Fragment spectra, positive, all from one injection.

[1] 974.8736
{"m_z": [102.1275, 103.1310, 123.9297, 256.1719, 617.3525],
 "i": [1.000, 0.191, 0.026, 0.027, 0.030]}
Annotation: Ion formula probably C61H116NO7+. Another ion of the same compound would help confirm this. The spectrum may be mixed. Retention time: 1267 s. Energy setting: 30.
Peaks: 102.1275 C6H16N+

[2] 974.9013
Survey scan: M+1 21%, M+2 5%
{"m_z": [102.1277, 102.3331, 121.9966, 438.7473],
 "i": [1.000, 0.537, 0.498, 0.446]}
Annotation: Ion formula probably C62H118NO6+. What was isolated is the M+2 isotope of that ion. Retention time: 1267 s. Energy setting: 30.

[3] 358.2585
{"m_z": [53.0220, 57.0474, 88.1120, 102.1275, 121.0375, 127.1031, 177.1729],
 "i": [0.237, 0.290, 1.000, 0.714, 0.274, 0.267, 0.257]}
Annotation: Tentative formulas, best first: C19H36NO5+ 0.22. Fragments with one fitting formula: 102.1275 C6H16N+, 88.1120 C5H14N+. Retention time: 1266 s. Energy setting: 30.

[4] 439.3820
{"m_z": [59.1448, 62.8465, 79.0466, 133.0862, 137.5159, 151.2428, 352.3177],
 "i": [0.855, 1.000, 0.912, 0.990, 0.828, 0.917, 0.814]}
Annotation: Ion formula probably C23H52NO6+. What was isolated is the M+1 isotope of that ion. Retention time: 1266 s. Energy setting: 30.

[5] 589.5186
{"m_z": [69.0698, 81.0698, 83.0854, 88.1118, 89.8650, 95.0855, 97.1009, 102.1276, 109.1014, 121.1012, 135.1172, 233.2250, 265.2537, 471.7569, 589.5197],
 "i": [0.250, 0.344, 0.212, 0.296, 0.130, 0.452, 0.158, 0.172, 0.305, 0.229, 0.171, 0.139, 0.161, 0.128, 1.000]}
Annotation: C38H69O4+; most likely C38H70O5 as [M+H-H2O]+. No structure assigned. Retention time: 1267 s. Energy setting: 30.
Peaks: 589.5197 C38H69O4+ precursor; 233.2250 C17H29+; 135.1172 C10H15+; 121.1012 C9H13+; 109.1014 C8H13+; 97.1009 C7H13+; 95.0855 C7H11+; 83.0854 C6H11+; 81.0698 C6H9+; 69.0698 C5H9+

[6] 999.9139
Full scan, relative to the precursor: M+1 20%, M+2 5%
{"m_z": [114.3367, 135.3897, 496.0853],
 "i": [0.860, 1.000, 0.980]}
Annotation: Ion formula probably C64H120NO6+. What was isolated is the M+1 isotope of that ion. Retention time: 1266 s. Energy setting: 30.

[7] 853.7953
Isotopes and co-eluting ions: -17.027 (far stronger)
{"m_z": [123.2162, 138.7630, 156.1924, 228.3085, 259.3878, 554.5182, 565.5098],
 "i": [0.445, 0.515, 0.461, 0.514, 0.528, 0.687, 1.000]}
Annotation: Ion formula probably C52H105N2O6+. Another ion of the same compound would help confirm this. Some main peaks are unassigned, so the spectrum may be mixed. Retention time: 1266 s. Energy setting: 30.

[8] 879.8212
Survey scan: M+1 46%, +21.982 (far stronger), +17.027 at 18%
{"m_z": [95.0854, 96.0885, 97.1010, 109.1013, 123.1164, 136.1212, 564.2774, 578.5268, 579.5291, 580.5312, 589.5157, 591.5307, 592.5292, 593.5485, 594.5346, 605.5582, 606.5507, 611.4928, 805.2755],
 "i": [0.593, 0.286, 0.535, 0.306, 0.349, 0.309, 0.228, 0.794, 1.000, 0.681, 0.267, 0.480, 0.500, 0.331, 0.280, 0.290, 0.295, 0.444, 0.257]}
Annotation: Ion formula probably C55H108NO6+. What was isolated is the M+1 isotope of that ion. Retention time: 1266 s. Energy setting: 30.

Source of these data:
Source: Caenorhabditis elegans
MS platform: Thermo Orbitrap ID-X Tribrid
Run details: method: positive mode lipidomics, C18; time: day 1 adult; material: whole worms (day 1 adults); medium: NGM plates with OP50, 51 mM NaCl; genotype: osm-8(dr170) mutant; chromatography: Reversed phase; Thermo Accucore Vanquish C18+ UHPLC (100 x 2.1mm, 1.5um)
Data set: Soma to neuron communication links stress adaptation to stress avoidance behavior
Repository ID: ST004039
